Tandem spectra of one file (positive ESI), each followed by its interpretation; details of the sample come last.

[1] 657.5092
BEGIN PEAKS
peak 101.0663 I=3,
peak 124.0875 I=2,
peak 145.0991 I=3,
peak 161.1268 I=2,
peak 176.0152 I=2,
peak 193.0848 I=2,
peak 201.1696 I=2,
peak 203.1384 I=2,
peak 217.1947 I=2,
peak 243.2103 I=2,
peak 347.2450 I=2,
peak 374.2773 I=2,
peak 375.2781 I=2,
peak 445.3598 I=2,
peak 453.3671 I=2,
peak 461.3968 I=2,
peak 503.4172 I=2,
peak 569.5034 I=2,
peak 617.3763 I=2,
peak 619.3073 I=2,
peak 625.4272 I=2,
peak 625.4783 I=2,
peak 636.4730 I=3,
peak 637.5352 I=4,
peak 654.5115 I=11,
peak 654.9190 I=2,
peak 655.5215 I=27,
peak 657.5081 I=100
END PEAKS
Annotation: Best ion formula, uncertain: C39H70NaO6+. Another ion of the same compound would help confirm this. Retention 12.7 min.

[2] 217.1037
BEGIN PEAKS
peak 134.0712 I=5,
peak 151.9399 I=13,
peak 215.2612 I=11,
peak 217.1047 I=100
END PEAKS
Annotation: Likely inorganic or metal-containing ion. A better scan would help confirm this. (p = 0.66). Retention 12.7 min.

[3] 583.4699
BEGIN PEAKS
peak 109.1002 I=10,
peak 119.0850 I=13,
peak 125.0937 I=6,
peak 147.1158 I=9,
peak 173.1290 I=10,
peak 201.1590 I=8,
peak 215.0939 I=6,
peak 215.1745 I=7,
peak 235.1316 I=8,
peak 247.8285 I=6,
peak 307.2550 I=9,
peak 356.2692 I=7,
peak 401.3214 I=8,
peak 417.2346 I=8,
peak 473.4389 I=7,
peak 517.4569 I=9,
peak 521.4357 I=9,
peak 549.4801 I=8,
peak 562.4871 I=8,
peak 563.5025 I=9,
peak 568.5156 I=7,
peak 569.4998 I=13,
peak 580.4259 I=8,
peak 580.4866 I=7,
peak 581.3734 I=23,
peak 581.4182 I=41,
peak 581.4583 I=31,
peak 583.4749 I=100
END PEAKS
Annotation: Precursor loses H2S to 549.4801. Fragments with one fitting formula: 147.1158 C11H15+, 119.0850 C9H11+, 109.1002 C8H13+. No confident formula. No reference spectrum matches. Retention 12.7 min.

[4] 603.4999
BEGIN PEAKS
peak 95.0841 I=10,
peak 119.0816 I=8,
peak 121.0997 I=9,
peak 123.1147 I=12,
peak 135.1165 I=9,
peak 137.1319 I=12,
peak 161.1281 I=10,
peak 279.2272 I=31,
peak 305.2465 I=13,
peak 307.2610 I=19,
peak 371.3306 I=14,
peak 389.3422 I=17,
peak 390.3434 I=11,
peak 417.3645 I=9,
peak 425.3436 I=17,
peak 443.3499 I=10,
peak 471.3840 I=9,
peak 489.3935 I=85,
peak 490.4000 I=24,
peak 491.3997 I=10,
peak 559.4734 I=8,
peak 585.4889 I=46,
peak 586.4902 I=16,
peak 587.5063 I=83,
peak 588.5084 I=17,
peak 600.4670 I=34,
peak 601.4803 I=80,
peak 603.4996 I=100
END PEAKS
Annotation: Best ion formula, uncertain: C38H67O5+. A better scan would help confirm this. Retention 12.7 min.

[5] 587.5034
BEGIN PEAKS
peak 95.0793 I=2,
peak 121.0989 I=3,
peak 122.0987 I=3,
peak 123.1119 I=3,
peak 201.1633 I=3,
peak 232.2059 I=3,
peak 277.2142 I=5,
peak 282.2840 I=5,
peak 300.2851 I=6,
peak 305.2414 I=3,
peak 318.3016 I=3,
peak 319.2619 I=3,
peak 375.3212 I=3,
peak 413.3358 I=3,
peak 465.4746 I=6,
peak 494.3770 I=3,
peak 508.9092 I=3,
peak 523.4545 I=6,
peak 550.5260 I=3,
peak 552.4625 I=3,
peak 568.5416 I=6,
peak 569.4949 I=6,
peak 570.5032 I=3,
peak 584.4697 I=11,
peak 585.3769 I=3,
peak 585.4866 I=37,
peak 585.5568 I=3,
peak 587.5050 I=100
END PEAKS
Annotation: Best ion formula, uncertain: C38H67O4+. Retention 12.7 min.

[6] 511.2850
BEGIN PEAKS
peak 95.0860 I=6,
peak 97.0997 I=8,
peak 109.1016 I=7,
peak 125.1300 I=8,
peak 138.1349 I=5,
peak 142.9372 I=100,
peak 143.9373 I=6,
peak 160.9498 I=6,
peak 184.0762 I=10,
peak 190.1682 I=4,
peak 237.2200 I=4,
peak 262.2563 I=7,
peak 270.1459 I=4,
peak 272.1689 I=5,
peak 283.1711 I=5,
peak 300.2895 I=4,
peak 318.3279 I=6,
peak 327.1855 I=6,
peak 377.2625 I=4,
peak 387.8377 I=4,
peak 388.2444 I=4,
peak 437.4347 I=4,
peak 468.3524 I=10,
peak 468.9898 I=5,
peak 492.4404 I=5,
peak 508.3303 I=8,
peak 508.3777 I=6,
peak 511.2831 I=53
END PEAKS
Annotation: Fragments with one fitting formula: 109.1016 C8H13+, 95.0860 C7H11+. No confident formula. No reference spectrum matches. Retention 12.7 min.

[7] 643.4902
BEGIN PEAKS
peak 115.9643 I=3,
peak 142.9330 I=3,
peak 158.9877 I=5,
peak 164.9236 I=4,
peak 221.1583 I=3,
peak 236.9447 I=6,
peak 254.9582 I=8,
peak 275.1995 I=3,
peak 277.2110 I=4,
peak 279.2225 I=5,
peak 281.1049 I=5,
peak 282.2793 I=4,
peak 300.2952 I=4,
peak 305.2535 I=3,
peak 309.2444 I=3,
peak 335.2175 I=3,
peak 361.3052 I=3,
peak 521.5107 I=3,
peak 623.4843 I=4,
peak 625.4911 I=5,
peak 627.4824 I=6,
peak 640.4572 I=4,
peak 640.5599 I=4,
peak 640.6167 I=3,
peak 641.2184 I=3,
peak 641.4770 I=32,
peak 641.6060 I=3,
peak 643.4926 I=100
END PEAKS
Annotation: Best ion formula, uncertain: C38H68NaO6+. A better scan would help confirm this. Retention 12.7 min.

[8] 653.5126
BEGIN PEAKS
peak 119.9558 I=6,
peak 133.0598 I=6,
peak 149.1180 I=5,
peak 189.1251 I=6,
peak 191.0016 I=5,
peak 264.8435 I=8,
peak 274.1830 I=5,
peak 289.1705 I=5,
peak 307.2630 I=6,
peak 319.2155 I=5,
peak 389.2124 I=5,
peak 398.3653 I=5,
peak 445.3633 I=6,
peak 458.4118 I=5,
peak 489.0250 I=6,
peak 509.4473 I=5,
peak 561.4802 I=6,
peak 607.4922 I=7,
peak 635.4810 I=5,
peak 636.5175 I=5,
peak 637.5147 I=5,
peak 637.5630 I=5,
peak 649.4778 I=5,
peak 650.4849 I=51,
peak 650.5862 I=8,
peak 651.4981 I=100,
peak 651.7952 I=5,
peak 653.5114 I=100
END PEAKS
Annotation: Ranked ion formulas (unconfirmed): C34H73N2O7S+ 0.08. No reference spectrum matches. Retention 12.7 min.

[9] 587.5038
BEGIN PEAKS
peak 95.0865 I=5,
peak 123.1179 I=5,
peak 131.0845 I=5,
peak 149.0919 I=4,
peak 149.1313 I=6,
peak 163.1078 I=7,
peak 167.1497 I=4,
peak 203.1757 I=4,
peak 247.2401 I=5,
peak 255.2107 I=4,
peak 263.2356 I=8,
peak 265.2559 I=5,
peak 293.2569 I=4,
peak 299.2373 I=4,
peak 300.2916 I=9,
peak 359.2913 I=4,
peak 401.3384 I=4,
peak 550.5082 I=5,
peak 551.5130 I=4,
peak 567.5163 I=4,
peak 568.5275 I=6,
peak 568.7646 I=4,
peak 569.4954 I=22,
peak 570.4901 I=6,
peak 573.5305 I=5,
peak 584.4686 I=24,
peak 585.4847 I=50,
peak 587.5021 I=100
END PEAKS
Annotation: Best ion formula, uncertain: C38H67O4+. Retention 12.7 min.

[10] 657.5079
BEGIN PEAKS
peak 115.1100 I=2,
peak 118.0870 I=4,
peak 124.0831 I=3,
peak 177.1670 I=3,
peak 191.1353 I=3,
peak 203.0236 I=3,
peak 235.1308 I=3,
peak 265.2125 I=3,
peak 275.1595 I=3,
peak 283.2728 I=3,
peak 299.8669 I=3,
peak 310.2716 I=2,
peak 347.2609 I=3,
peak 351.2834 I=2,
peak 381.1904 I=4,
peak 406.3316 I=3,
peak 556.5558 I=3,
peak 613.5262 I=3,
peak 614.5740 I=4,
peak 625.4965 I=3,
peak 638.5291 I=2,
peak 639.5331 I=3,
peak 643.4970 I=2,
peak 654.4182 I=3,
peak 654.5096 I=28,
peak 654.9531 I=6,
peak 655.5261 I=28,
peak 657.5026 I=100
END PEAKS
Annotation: Best ion formula, uncertain: C39H70NaO6+. Another ion of the same compound would help confirm this. Retention 12.7 min.

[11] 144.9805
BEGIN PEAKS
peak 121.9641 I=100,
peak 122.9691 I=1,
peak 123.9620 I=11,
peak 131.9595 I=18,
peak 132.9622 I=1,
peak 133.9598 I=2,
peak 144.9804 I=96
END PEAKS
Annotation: Likely inorganic or metal-containing ion. (p = 0.80). Retention 12.7 min.

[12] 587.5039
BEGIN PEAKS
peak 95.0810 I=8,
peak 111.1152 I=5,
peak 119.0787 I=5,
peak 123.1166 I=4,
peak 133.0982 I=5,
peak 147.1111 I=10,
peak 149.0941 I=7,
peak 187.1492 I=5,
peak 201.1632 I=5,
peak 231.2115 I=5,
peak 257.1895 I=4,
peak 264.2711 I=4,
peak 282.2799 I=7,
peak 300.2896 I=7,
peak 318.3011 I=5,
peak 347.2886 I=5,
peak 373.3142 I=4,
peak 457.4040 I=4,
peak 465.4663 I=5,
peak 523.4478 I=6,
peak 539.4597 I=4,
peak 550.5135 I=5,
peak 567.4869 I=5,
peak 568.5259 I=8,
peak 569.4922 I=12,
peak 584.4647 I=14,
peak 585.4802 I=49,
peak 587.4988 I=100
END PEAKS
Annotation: Best ion formula, uncertain: C38H67O4+. Retention 12.7 min.

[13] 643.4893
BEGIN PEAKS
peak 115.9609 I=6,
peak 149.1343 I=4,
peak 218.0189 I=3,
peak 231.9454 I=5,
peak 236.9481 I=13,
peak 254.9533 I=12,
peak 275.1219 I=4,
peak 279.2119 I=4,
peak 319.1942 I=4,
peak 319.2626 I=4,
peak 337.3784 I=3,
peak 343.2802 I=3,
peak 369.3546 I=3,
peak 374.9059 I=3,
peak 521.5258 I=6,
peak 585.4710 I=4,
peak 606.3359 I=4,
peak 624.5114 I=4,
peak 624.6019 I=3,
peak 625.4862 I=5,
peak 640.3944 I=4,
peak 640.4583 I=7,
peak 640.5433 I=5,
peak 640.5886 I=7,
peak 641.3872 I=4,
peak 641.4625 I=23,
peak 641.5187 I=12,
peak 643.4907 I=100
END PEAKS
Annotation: Best ion formula, uncertain: C38H68NaO6+. A better scan would help confirm this. Retention 12.7 min.

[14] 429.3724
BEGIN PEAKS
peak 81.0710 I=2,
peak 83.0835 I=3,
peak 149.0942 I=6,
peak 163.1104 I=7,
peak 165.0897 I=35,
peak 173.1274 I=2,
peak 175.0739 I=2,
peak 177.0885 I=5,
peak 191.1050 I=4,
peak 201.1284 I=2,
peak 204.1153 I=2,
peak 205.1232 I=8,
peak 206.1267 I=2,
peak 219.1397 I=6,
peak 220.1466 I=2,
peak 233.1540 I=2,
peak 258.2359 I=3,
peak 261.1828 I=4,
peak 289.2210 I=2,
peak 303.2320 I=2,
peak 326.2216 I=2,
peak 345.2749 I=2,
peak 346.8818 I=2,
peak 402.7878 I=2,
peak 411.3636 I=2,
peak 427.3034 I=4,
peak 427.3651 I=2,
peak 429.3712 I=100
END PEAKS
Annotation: Composition C29H49O2+; not identified further. A better scan would help confirm this. (p = 0.97). Retention 12.8 min.
Fragment ions: 163.1104: C11H15O+; 165.0897: C10H13O2+; 175.0739: C11H11O2+; 191.1050: C12H15O2+; 233.1540: C15H21O2+; 261.1828: C17H25O2+; 303.2320: C20H31O2+; 429.3712: C29H49O2+ (precursor)

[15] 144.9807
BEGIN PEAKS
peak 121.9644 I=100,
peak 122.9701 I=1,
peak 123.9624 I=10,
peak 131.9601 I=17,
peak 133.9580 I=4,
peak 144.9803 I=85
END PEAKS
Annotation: Likely inorganic or metal-containing ion. (p = 0.80). Retention 12.8 min.

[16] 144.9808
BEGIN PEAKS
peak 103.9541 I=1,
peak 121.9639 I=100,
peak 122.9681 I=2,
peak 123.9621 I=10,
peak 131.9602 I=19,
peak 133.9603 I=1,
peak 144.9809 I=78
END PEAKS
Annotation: Likely inorganic or metal-containing ion. (p = 0.80). Retention 12.8 min.

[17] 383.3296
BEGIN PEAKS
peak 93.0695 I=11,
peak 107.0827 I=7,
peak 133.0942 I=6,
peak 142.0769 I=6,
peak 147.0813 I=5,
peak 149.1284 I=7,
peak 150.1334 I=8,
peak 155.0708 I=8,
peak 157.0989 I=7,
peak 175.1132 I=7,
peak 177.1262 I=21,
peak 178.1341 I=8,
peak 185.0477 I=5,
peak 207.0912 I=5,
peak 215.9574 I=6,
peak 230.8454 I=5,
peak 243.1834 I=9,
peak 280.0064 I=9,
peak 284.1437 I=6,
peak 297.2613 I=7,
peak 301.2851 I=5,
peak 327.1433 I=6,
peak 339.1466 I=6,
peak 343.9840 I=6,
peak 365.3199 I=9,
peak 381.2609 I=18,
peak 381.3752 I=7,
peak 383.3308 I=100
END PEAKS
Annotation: Best ion formula, uncertain: C27H43O+. Retention 12.8 min.

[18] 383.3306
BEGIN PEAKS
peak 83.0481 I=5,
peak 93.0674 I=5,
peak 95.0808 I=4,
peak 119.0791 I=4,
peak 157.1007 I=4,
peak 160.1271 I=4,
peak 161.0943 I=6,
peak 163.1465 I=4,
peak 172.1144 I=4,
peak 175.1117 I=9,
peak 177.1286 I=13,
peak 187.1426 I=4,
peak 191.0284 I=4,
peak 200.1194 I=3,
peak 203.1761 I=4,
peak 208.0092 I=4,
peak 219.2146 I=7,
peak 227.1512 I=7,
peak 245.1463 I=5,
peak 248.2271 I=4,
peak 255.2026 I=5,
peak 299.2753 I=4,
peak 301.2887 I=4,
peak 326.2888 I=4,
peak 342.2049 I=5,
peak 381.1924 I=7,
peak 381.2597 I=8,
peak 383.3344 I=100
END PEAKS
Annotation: Fragments with one fitting formula: 157.1007 C12H13+. No confident formula. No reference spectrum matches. Retention 12.8 min.

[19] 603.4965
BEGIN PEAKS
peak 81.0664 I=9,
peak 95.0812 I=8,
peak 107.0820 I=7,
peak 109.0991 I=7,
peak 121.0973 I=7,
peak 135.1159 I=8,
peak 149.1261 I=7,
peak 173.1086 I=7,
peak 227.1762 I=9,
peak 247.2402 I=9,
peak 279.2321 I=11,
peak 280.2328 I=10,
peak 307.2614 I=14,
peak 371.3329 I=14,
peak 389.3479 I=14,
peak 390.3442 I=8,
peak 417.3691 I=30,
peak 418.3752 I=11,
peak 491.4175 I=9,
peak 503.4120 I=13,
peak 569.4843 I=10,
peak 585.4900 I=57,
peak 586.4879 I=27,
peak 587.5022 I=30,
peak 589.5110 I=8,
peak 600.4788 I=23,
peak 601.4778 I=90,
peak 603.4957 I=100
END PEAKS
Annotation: Composition C38H67O5+; not identified further. Retention 12.8 min.

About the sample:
Species: Mus musculus
MS platform: maXis
This injection: antibiotics: none; extract: ethanol-water (9:1); material: feces; time: 11 months; method: reverse phase C18, ESI positive, maXis Impact HD; treatment: high-fat diet; strain: C57Bl/6; health: NASH, HCC, no IgA; genotype: Iga knockout
Dataset: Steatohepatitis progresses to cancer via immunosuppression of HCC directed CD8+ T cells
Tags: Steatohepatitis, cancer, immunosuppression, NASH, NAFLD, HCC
